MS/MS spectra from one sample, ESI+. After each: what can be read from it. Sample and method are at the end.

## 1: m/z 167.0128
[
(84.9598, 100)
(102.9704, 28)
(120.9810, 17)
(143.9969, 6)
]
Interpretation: Reads as inorganic or metal-containing ion. Estimated probability 0.80. Retention 4.4 min.

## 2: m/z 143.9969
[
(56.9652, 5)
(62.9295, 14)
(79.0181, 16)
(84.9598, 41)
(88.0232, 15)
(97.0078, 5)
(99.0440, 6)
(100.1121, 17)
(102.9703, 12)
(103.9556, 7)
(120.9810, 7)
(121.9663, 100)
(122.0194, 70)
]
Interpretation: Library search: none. No formula scored well. By mass alone: 79.0181 C5H3O+. Retention 4.5 min.

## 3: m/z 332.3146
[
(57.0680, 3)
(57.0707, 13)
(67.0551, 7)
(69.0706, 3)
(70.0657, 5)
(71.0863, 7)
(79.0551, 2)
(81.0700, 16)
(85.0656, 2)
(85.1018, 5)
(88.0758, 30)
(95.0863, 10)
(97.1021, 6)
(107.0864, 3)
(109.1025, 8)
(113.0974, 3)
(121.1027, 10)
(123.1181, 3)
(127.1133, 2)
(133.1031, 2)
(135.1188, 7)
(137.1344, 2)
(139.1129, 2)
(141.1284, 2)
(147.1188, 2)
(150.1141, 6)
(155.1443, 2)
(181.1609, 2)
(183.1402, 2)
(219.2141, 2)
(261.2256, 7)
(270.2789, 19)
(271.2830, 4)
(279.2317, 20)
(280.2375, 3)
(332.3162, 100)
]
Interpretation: Best ion formula, uncertain: C19H42NO3+. Estimated probability 0.60. Retention 4.5 min.
Fragment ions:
332.3162 C19H42NO3+ (precursor)
270.2789 C17H36NO+ loss of C2H6O2
155.1443 C10H19O+ loss of C9H23NO2
141.1284 C9H17O+ loss of C10H25NO2
139.1129 C9H15O+ loss of C10H27NO2
107.0864 C8H11+
97.1021 C7H13+
95.0863 C7H11+
88.0758 C4H10NO+
85.1018 C6H13+
85.0656 C5H9O+
81.0700 C6H9+
79.0551 C6H7+
71.0863 C5H11+
70.0657 C4H8N+
69.0706 C5H9+
67.0551 C5H7+
57.0707 C4H9+

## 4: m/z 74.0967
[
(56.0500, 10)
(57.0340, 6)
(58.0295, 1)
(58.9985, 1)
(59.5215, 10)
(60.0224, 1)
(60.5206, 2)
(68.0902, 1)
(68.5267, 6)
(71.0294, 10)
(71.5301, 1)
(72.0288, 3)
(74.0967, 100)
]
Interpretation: Best ion formula, uncertain: C4H12N+. A better scan would help confirm this. Retention 4.7 min.

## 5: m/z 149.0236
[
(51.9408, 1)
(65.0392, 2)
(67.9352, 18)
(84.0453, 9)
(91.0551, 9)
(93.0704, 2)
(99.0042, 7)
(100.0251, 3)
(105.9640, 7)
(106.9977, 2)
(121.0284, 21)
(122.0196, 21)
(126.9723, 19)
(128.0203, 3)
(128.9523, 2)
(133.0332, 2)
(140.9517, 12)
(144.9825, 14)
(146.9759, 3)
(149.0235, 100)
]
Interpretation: Best ion formula, uncertain: C8H5O3+. May be an in-source fragment. Retention 4.4 min.

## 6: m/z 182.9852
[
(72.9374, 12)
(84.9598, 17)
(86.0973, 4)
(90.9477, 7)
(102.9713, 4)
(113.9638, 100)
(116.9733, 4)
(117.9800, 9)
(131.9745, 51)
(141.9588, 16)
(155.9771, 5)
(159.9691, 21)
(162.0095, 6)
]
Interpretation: Reads as inorganic or metal-containing ion. Estimated probability 0.80. Retention 4.5 min.

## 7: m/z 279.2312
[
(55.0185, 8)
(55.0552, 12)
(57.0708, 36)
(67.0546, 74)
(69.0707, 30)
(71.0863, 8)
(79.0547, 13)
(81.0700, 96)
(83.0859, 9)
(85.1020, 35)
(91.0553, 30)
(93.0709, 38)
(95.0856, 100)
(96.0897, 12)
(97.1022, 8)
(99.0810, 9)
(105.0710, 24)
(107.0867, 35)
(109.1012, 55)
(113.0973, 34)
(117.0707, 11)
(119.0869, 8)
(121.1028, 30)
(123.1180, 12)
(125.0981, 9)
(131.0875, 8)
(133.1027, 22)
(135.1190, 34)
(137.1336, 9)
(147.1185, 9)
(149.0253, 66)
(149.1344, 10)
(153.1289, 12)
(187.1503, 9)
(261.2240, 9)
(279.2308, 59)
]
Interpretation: Tentatively the lipid FA 18:2;O (C18H32O3, [M+H-H2O]+). Estimated probability 0.54. Retention 4.6 min.
Fragment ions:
279.2308 C18H31O2+ (precursor)
137.1336 C10H17+ loss of C8H14O2
123.1180 C9H15+ loss of C9H16O2
117.0707 C9H9+ loss of C9H22O2
113.0973 C7H13O+ loss of C11H18O
109.1012 C8H13+ loss of C10H18O2
107.0867 C8H11+ loss of C10H20O2
105.0710 C8H9+ loss of C10H22O2
99.0810 C6H11O+ loss of C12H20O
97.1022 C7H13+ loss of C11H18O2
95.0856 C7H11+ loss of C11H20O2
93.0709 C7H9+ loss of C11H22O2
91.0553 C7H7+ loss of C11H24O2
85.1020 C6H13+ loss of C12H18O2
83.0859 C6H11+ loss of C12H20O2
81.0700 C6H9+ loss of C12H22O2
79.0547 C6H7+
71.0863 C5H11+
69.0707 C5H9+
67.0546 C5H7+
57.0708 C4H9+
55.0552 C4H7+
55.0185 C3H3O+

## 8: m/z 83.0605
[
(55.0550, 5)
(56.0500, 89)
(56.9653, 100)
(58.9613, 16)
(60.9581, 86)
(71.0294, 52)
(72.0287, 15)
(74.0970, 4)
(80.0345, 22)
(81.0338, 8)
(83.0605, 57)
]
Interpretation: Best ion formula, uncertain: C4H7N2+. This spectrum alone may not be enough to confirm it. Some main peaks are unassigned, so the spectrum may be mixed. Retention 4.6 min.

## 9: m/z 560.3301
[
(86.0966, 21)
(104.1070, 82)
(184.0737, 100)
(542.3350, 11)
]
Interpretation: Ion C28H51NO8P+, likely [M+H]+ of C28H50NO8P; structure open. Estimated probability 0.97. Retention 4.6 min.
Fragment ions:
184.0737 C5H15NO4P+
104.1070 C5H14NO+
86.0966 C5H12N+

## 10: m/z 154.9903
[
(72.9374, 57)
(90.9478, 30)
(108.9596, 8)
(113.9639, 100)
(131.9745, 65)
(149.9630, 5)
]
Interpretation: Reads as inorganic or metal-containing ion. Estimated probability 0.80. Retention 4.4 min.

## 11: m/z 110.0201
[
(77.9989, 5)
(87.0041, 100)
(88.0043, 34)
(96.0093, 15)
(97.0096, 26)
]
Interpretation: Likely magnesium adduct ion: MgC2H4N3O+. A better scan would help confirm this. Estimated probability 0.89. Retention 4.6 min.

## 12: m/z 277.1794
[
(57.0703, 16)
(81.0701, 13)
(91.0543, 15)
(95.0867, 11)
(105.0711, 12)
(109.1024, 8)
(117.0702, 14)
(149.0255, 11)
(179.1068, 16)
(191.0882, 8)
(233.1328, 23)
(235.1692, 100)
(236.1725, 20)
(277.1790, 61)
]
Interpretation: Ion C17H25O3+, likely [M+H]+ of C17H24O3; structure open. Estimated probability 0.85. Retention 4.5 min.
Fragment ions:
277.1790 C17H25O3+ (precursor)
235.1692 C15H23O2+ loss of C2H2O
179.1068 C11H15O2+ loss of C6H10O
117.0702 C9H9+ loss of C8H16O3
91.0543 C7H7+ loss of C10H18O3
81.0701 C6H9+ loss of C11H16O3
57.0703 C4H9+
Chance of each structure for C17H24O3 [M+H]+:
(2,6-ditert-butyl-4-formylphenyl) acetate, CC(=O)Oc1c(C(C)(C)C)cc(C=O)cc1C(C)(C)C (0.17)
(2,4-ditert-butyl-6-formylphenyl) acetate, CC(=O)Oc1c(C=O)cc(C(C)(C)C)cc1C(C)(C)C (0.03)
other (0.80)

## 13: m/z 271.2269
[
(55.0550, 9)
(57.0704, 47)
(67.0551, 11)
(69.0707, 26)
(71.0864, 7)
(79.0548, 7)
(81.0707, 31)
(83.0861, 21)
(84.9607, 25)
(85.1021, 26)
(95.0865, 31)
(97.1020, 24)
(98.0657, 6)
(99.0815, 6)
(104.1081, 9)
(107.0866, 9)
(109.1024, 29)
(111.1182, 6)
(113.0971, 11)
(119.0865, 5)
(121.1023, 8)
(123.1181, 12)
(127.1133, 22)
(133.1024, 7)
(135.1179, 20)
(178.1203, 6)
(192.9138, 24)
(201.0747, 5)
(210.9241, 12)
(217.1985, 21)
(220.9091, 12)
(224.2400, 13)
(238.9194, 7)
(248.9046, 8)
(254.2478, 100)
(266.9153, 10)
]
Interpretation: Best ion formula, uncertain: C16H31O3+. Estimated probability 0.57. Retention 4.6 min.
Fragment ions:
135.1179 C10H15+ loss of C6H16O3
121.1023 C9H13+ loss of C7H18O3
119.0865 C9H11+ loss of C7H20O3
113.0971 C7H13O+ loss of C9H18O2
109.1024 C8H13+ loss of C8H18O3
107.0866 C8H11+ loss of C8H20O3
99.0815 C6H11O+ loss of C10H20O2
97.1020 C7H13+ loss of C9H18O3
95.0865 C7H11+ loss of C9H20O3
85.1021 C6H13+ loss of C10H18O3
83.0861 C6H11+ loss of C10H20O3
81.0707 C6H9+ loss of C10H22O3
79.0548 C6H7+ loss of C10H24O3
71.0864 C5H11+
69.0707 C5H9+
67.0551 C5H7+
57.0704 C4H9+
55.0550 C4H7+

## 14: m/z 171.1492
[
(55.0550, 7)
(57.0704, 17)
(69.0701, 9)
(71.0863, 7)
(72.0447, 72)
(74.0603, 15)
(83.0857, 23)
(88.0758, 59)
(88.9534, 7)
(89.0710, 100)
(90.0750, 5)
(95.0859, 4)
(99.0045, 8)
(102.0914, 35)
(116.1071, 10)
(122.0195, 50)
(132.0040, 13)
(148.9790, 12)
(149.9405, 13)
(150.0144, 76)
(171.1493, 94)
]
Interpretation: Ion C9H19N2O+, likely [M+H]+ of C9H18N2O; structure open. Estimated probability 0.89. Retention 4.5 min.
Fragment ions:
171.1493 C9H19N2O+ (precursor)
116.1071 C6H14NO+ loss of C3H5N
102.0914 C5H12NO+ loss of C4H7N
95.0859 C7H11+ loss of C2H8N2O
89.0710 C3H9N2O+ loss of C6H10
88.0758 C4H10NO+ loss of C5H9N
83.0857 C6H11+ loss of C3H8N2O
74.0603 C3H8NO+ loss of C6H11N
72.0447 C3H6NO+ loss of C6H13N
71.0863 C5H11+ loss of C4H8N2O
69.0701 C5H9+ loss of C4H10N2O
57.0704 C4H9+ loss of C5H10N2O
55.0550 C4H7+ loss of C5H12N2O

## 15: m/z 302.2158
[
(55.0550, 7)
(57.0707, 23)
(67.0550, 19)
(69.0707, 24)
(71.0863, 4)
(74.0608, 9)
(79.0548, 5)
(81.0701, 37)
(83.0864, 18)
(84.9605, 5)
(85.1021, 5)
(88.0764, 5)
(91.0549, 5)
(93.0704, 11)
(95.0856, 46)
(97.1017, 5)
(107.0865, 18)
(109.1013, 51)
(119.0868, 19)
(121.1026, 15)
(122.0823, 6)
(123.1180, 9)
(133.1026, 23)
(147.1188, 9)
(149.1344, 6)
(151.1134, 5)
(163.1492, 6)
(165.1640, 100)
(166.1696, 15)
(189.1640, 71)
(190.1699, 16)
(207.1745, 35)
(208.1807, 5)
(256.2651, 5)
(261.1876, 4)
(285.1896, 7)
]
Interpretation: Best ion formula, uncertain: C16H32NO2S+. Estimated probability 0.81. Retention 4.5 min.
Fragment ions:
285.1896 C16H29O2S+ loss of NH3
261.1876 C14H29O2S+ loss of C2H3N
207.1745 C14H23O+ loss of C2H9NOS
189.1640 C14H21+ loss of C2H11NO2S
165.1640 C12H21+ loss of C4H11NO2S
163.1492 C12H19+ loss of C4H13NO2S
123.1180 C9H15+ loss of C7H17NO2S
109.1013 C8H13+ loss of C8H19NO2S
107.0865 C8H11+ loss of C8H21NO2S
97.1017 C7H13+
95.0856 C7H11+
93.0704 C7H9+
91.0549 C7H7+
88.0764 C4H10NO+
85.1021 C6H13+
83.0864 C6H11+
81.0701 C6H9+
79.0548 C6H7+
74.0608 C3H8NO+
71.0863 C5H11+
69.0707 C5H9+
67.0550 C5H7+
57.0707 C4H9+
55.0550 C4H7+

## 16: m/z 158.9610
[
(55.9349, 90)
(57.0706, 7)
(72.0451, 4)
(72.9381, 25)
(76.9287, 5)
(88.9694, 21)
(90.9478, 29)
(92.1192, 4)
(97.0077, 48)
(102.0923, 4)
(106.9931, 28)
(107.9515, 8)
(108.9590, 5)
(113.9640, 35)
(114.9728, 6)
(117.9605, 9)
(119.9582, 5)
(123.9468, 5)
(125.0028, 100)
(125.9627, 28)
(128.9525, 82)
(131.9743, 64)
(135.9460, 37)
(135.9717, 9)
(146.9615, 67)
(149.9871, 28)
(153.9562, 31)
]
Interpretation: Reads as inorganic or metal-containing ion. Estimated probability 0.80. Retention 4.4 min.

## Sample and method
Sample origin: Mus musculus
Instrument: Q-Exactive
Study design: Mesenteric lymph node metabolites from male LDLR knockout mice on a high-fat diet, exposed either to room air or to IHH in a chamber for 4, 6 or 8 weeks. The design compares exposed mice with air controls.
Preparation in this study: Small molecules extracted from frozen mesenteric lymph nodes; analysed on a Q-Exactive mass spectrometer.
Medium: high-fat diet
Genotype: LDLR knockout
Time: 4 weeks
Latitude and longitude as deposited: 32.84 N, 117.26 W
Treatment: IHH exposure in chamber
Material: mesenteric lymph node
Study: Mouse Mesenteric Lymph Node Metabolites
Tags: Mouse, Lymph Node
Accession: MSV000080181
